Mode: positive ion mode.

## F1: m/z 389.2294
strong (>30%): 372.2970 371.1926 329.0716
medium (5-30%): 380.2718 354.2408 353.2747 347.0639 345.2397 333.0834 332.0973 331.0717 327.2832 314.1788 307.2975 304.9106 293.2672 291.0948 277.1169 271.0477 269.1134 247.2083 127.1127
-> Neutral losses: CO2 to 345.2397. By mass alone: 127.1127 C8H15O+. Formula: undetermined. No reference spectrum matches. It comes off at 1.4 min.

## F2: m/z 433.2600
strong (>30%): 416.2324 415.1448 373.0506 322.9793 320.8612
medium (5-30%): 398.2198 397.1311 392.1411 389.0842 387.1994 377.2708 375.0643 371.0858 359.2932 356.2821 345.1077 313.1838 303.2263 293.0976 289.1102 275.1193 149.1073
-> Neutral losses: NH3 to 416.2324. By mass alone: 149.1073 C9H13N2+. Formula: undetermined. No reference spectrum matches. It comes off at 1.7 min.

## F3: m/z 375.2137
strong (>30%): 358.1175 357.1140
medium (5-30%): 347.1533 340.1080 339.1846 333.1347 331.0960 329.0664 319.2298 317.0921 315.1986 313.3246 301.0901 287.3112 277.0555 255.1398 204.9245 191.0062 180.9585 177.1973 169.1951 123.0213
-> Best ion formula, uncertain: C20H32NaO5+. A better scan would help confirm this. Much of the strong signal is not assigned to this ion. It comes off at 2.1 min.

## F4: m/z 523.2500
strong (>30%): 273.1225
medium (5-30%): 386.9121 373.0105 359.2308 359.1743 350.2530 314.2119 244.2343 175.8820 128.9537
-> Formula candidates: C22H39N2O12+ (score 0.12, explains 57%). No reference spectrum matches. It comes off at 2.6 min.

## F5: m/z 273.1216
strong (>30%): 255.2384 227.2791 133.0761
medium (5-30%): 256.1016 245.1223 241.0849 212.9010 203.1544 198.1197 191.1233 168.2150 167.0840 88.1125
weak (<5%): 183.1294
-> Best ion formula, uncertain: C13H18N2NaO3+. This ion alone may not settle the call. It comes off at 2.9 min.

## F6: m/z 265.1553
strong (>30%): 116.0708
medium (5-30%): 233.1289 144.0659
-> Likely formula C14H20N2O3 ([M+H]+, ion C14H21N2O3+). Estimated probability 0.79. It comes off at 3.1 min.
Peak formulas, by exact mass: m/z 233.1289 C13H17N2O2+ loss of CH4O | m/z 144.0659 C6H10NO3+ | m/z 116.0708 C5H10NO2+

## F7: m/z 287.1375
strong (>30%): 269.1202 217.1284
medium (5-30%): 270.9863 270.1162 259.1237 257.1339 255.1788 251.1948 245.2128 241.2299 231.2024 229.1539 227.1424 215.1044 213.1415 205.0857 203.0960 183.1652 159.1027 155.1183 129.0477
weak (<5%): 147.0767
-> Best ion formula, uncertain: C14H20N2NaO3+. This ion alone may not settle the call. Much of the strong signal is not assigned to this ion. It comes off at 3.2 min.

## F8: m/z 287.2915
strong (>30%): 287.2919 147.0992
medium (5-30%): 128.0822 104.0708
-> Formula: undetermined. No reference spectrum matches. It comes off at 3.9 min.

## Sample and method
MS platform: LTQ Velos ETD
Sample: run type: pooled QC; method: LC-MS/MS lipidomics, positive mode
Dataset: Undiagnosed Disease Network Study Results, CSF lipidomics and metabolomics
